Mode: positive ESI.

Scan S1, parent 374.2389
strong (>30%): 87.0442 [C4H7O2+] 89.0599 [C4H9O2+]
medium (5-30%): 113.0598 [C6H9O2+] 131.0705 [C6H11O3+] 133.0861 175.0970 [C8H15O4+ (C7H21NO5 lost)] 177.1129 219.1230 239.1489 [C10H23O6+ (C5H13NO3 lost)]
weak (<5%): 59.0497 73.0288 73.0652 103.0754 [C5H11O2+] 117.0914 121.0862 251.1489 269.1600 307.1741
Interpretation: Ion formula probably C15H36NO9+. Confidence 0.66. Retention 142 s.
Chance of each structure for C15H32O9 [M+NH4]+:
COC(O)COCCOCCOCCOCCOCCOCCO 41%
not listed 59%

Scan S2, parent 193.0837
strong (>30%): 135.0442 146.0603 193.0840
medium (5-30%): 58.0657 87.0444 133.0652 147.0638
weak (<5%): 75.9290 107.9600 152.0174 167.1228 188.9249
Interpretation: Ion formula probably C9H14NaO3+. This scan alone may not settle the call. Retention 143 s.

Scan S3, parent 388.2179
strong (>30%): 87.0443 [C4H7O2+] 89.0599 [C4H9O2+] 103.0391 [C4H7O3+] 131.0706 [C6H11O3+] 133.0861
medium (5-30%): 59.0497 [C3H7O+] 86.0967 103.0754 [C5H11O2+] 107.0704 [C4H11O3+] 121.0860 [C5H13O3+] 147.0657 [C6H11O4+] 175.0967 [C8H15O4+] 177.1127 207.1234 [C9H19O5+ (C6H15NO5 lost)] 253.1292 [C10H21O7+ (C5H13NO3 lost)]
weak (<5%): 99.0444 [C5H7O2+] 145.0499 [C6H9O4+] 163.0973 [C7H15O4+]
Interpretation: Ion formula probably C15H34NO10+. Confidence 0.56. Retention 144 s.
Chance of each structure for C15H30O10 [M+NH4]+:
O=C(O)OCCOCCOCCOCCOCCOCCOCCO 11%
not listed 89%

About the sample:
Organism: Homo sapiens
MS platform: Q Exactive
Method: C18 RP-UHPLC Q Exactive positive
Swab type: S1
Extract: 90% ethanol
Material: feces
Title: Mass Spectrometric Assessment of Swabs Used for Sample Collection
